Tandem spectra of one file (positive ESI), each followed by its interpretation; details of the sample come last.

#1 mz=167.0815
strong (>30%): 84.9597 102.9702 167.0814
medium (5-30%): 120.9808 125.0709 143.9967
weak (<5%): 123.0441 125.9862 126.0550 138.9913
Ion formula probably C8H11N2O2+. A better scan would help confirm this. Much of the strong signal is not assigned to this ion. It comes off at 1.1 min.

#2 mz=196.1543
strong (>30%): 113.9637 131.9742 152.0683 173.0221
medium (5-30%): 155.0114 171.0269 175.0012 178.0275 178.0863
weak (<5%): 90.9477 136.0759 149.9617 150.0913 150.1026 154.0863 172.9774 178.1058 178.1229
Reads as inorganic or metal-containing ion. A better scan would help confirm this. It comes off at 1.1 min.

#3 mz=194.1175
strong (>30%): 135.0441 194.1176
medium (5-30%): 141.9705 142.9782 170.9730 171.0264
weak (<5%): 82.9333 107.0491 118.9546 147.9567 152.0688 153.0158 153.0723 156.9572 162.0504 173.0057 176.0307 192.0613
The ion is C11H16NO2+. A better scan would help confirm this. It comes off at 1.1 min.
Peak assignments: m/z 107.0491 C7H7O+ (C4H9NO lost); m/z 135.0441 C8H7O2+ (C3H9N lost); m/z 194.1176 C11H16NO2+ (precursor)

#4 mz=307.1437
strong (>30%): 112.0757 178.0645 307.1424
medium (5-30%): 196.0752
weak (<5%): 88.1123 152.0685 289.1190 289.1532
By mass alone: 112.0757 C6H10NO+. Tentative formulas, best first: C11H23N4O4S+, score 0.24. It comes off at 1.1 min.

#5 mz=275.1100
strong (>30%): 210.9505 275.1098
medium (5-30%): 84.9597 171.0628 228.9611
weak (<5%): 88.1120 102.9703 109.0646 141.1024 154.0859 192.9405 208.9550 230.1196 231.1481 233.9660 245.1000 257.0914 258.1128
The ion is C10H20NaO7+. A better scan would help confirm this. It comes off at 1.2 min.

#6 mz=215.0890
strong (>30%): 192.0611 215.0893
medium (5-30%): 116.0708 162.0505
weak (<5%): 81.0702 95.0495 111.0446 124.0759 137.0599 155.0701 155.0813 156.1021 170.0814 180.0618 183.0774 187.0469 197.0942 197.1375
Ion formula probably C8H16NaO5+. A better scan would help confirm this. It comes off at 1.2 min.

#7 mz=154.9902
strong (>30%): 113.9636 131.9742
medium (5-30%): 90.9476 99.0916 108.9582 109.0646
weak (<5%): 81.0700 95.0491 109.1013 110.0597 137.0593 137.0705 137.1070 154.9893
Reads as iron adduct ion (FeC4H7N2O+). It comes off at 1.3 min.

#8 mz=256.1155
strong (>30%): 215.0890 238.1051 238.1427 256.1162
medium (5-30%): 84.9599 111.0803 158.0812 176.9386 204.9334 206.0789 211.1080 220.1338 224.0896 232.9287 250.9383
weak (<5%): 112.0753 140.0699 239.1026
Ion formula probably C10H19NNaO5+. A better scan would help confirm this. It comes off at 1.3 min.
Peak assignments: m/z 111.0803 C7H11O+; m/z 112.0753 C6H10NO+; m/z 140.0699 C7H10NO2+; m/z 158.0812 C7H12NO3+ (C3H7NaO2 lost); m/z 215.0890 C8H16NaO5+ (C2H3N lost); m/z 224.0896 C9H15NNaO4+ (CH4O lost); m/z 238.1051 C10H17NNaO4+ (H2O lost); m/z 256.1162 C10H19NNaO5+ (precursor)

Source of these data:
Source given for the study: environmental samples
Mass spectrometer: Q Exactive
Study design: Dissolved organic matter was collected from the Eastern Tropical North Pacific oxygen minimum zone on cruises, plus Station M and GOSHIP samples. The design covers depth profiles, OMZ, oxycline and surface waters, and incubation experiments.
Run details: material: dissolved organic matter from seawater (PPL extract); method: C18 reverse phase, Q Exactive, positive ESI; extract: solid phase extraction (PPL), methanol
Project: Lab ETNP 2017 and 2018
